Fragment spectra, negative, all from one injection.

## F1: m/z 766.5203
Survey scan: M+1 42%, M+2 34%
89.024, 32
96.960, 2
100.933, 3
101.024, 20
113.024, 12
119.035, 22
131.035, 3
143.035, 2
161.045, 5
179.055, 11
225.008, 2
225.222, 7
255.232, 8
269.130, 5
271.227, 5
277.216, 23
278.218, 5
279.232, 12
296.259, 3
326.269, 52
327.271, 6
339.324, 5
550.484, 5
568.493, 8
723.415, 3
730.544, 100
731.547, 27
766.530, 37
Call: C40H77ClNO10-; most likely C40H77NO10 as [M+Cl]-. No structure assigned. Retention time: 316 s. Energy setting: 30.
Fragment ions: 89.024: C3H5O3- | 101.024: C4H5O3- | 113.024: C5H5O3- | 119.035: C4H7O4- | 161.045: C6H9O5- | 179.055: C6H11O6- | 225.222: C15H29O- | 255.232: C16H31O2- | 269.130: C15H22ClO2- | 271.227: C16H31O3- | 277.216: C18H29O2- | 279.232: C18H31O2- | 326.269: C19H36NO3- | 568.493: C34H66NO5- | 730.544: C40H76NO10- loss of HCl | 766.530: C40H77ClNO10- precursor

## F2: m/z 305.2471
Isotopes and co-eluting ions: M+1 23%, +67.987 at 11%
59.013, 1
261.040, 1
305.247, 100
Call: Ion formula C20H33O2-; adduct and structure open. This scan alone may not settle the call. Retention time: 317 s. Energy setting: 30.

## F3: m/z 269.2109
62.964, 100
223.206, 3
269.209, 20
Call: Ion formula C16H29O3-; adduct and structure open. This scan alone may not settle the call. The spectrum may be mixed. Retention time: 318 s. Energy setting: 30.

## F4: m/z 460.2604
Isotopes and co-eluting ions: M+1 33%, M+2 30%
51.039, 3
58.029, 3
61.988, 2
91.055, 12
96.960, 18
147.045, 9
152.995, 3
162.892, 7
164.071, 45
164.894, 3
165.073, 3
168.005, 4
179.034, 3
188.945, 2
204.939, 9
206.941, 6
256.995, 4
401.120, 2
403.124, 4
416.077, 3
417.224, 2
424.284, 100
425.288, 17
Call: C27H39ClNO3-; most likely C27H39NO3 as [M+Cl]-. No structure assigned. Retention time: 319 s. Energy setting: 30.
Fragment ions: 91.055: C7H7- | 147.045: C9H7O2- | 164.071: C9H10NO2- | 424.284: C27H38NO3- loss of HCl

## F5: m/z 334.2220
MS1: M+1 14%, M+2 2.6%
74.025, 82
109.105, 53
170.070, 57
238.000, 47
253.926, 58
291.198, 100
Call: Tentative composition C16H32NO6-. This scan alone may not settle the call. Some main peaks are unassigned, so the spectrum may be mixed. Retention time: 319 s. Energy setting: 30.

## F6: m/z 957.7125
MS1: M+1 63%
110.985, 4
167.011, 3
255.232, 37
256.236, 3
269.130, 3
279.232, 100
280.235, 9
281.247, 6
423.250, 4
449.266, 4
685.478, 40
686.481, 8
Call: Tentative composition C54H102O11P-. Retention time: 319 s. Energy setting: 30.
Fragment ions: 110.985: CH4O4P- | 255.232: C16H31O2- | 279.232: C18H31O2- | 281.247: C18H33O2- | 423.250: C20H40O7P- | 685.478: C38H70O8P-

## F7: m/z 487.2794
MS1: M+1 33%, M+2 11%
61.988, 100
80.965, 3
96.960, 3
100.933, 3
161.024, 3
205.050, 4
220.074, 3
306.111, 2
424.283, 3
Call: Ranked ion formulas (unconfirmed): C27H39N2O6-, score 0.83. Retention time: 320 s. Energy setting: 30.

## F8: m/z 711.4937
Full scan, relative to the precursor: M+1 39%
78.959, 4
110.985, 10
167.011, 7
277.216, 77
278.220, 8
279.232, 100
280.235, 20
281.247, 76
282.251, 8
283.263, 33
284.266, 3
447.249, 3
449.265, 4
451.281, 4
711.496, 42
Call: C40H72O8P-; most likely C40H73O8P as [M-H]-. No structure assigned. Class: Glycerophospholipids. Retention time: 320 s. Energy setting: 30.
Fragment ions: 110.985: CH4O4P- | 167.011: C4H8O5P- | 277.216: C18H29O2- | 279.232: C18H31O2- | 281.247: C18H33O2- | 283.263: C18H35O2- | 711.496: C40H72O8P- precursor
Ranked candidates for C40H73O8P [M-H]-: 30% CCC=CCC=CCC=CCCCCCCCC(=O)OC(COC(=O)CCCCCCCCCCCCCCCCC)COP(=O)(O)OC | 70% something else

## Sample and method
Source: Medicago sativa (alfalfa silage)
Instrument: Thermo Orbitrap Exploris 120
Preparation in this study: Freeze-dried silage extracted with methanol:acetonitrile:water (2:2:1) with internal standards, sonicated. Kinetex C18 UPLC, Orbitrap Exploris 120, positive and negative ESI, data-dependent MS/MS.
Material: alfalfa silage
Method: negative mode
Treatment: no inoculation (water spray control)
This injection: chromatography: Reversed phase; Phenomenex Kinetex HILIC (50 x 2.1 mm, 2.6 μm); factor: No inoculation
Dataset: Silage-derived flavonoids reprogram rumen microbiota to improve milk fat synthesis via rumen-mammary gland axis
